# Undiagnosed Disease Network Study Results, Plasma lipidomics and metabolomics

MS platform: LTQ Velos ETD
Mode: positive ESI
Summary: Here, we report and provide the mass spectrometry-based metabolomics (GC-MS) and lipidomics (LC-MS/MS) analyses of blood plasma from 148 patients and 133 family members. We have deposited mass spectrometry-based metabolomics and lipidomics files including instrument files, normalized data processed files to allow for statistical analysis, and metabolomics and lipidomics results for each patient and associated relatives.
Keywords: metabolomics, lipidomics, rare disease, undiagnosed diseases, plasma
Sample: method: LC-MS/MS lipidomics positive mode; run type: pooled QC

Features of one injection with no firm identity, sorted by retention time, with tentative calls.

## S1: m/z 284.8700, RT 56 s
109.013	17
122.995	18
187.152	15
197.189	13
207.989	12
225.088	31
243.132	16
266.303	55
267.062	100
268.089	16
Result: Likely inorganic or metal-containing ion. A better scan would help confirm this. (p = 0.78)

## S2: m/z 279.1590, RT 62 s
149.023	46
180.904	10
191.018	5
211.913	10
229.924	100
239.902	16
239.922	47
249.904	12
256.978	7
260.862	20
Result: Best ion formula, uncertain: C16H23O4+. Much of the strong signal is not assigned to this ion.

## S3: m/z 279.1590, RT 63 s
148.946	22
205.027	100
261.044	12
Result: Best ion formula, uncertain: C16H23O4+. A better scan would help confirm this. Much of the strong signal is not assigned to this ion.
